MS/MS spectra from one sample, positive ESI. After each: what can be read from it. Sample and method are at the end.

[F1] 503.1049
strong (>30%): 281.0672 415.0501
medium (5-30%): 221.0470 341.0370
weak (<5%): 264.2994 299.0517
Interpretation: Reads as siloxane background ion. A better scan would help confirm this. Estimated probability 0.93. It comes off at 3119 s.

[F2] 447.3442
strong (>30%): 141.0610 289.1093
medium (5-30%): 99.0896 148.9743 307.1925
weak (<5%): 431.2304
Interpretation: Likely formula C28H46O4 ([M+H]+, ion C28H47O4+). Much of the strong signal is not assigned to this ion. It comes off at 3125 s.

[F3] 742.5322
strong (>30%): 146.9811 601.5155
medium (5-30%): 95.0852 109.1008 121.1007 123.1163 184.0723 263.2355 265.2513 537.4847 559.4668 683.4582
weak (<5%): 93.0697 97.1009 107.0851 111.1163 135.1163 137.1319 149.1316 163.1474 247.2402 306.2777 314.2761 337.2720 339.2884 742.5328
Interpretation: Neutral losses: C2H8NO4P to 601.5155. Tentative composition C41H77NO8P+. Class: Glycerophospholipids. A better scan would help confirm this. Estimated probability 0.86. It comes off at 3064 s.

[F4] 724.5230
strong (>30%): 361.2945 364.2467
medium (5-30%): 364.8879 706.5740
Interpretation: Ion formula C41H75NO7P+; adduct and structure open. Class: Glycerophospholipids. A better scan would help confirm this. Estimated probability 0.98. It comes off at 3134 s.

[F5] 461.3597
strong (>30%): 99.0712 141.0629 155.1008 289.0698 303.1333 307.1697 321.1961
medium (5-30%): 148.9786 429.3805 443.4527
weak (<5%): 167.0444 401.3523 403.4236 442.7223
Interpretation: Tentative composition C29H49O4+. A better scan would help confirm this. Much of the strong signal is not assigned to this ion. It comes off at 3104 s.

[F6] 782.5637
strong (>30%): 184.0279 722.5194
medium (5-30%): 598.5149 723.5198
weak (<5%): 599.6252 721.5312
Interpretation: Tentatively the lipid PC 36:4 (C44H80NO8P, [M+H]+). A better scan would help confirm this. Estimated probability 0.65. It comes off at 3029 s.

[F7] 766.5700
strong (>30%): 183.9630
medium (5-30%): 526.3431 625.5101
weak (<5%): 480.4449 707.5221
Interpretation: Likely the lipid PC 36:3 (C44H82NO8P, [M+H-H2O]+). Estimated probability 0.72. It comes off at 3140 s.

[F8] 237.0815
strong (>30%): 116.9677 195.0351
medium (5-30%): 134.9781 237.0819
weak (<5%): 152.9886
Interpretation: Probably not a sample metabolite as such: calcium adduct ion, CaC8H21O3S+. Estimated probability 0.93. It comes off at 3102 s.

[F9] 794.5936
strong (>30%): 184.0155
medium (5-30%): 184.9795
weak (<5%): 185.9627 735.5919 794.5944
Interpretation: Tentative composition C46H83NO7P+. What was isolated is the M+2 isotope of that ion. Estimated probability 0.61. It comes off at 3115 s.

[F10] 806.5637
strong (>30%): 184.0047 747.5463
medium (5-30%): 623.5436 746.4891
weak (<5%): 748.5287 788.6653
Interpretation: Tentative composition C46H81NO8P+. A better scan would help confirm this. Much of the strong signal is not assigned to this ion. It comes off at 3055 s.

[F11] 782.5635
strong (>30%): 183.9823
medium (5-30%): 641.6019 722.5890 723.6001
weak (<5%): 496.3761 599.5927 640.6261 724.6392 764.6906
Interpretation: Tentative composition C44H81NO8P+. A better scan would help confirm this. Much of the strong signal is not assigned to this ion. It comes off at 3161 s.

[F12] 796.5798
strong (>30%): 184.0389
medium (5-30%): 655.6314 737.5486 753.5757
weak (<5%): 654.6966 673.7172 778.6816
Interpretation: Neutral losses: HNCO to 753.5757. Likely formula C45H82NO8P ([M+H]+, ion C45H83NO8P+). Estimated probability 0.86. It comes off at 3098 s.

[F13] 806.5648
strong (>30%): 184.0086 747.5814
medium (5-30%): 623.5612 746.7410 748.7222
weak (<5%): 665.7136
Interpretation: Tentative composition C46H81NO8P+. It comes off at 3118 s.

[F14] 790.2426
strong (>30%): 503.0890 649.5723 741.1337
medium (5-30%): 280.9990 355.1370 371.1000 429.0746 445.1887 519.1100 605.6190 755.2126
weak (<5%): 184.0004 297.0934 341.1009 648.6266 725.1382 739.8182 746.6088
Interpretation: Reads as siloxane background ion. A better scan would help confirm this. Estimated probability 0.93. It comes off at 3034 s.

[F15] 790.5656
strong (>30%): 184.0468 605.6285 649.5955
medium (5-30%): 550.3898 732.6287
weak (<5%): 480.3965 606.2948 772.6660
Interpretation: Tentative composition C46H81NO7P+. A better scan would help confirm this. It comes off at 3095 s.

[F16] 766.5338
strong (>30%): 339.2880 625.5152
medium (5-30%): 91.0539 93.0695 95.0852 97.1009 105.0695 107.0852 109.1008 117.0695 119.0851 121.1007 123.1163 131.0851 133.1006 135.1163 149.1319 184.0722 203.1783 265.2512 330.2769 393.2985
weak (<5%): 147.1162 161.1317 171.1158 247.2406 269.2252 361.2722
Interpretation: Neutral losses: C2H8NO4P to 625.5152. Ion formula C43H77NO8P+; adduct and structure open. Class: Glycerophospholipids. Estimated probability 1.00. It comes off at 3078 s.

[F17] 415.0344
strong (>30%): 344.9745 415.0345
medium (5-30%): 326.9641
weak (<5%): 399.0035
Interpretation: Reads as inorganic or metal-containing ion. Estimated probability 0.80. It comes off at 3119 s.

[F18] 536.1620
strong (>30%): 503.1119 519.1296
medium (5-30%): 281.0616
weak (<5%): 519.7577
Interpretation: Reads as siloxane background ion. A better scan would help confirm this. Estimated probability 0.93. It comes off at 3113 s.

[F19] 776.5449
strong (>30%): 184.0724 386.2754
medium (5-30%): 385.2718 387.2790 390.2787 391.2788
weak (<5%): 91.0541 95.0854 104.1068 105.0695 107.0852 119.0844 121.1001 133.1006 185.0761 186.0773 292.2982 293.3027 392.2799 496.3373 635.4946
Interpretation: Tentative composition C45H77NO7P+. What was isolated is the M+2 isotope of that ion. Estimated probability 0.62. It comes off at 3107 s.

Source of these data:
Organism or sample type: Mus musculus
Instrument: LTQ Orbitrap Velos Pro
Material: lung
Time: 7 days
Method: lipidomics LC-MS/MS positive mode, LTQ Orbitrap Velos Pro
Study: Mouse lung lipidomics response to a wild type infectious clone of H7N9 Influenza virus and mutants
Keywords: omics, lipidomics, H7N9
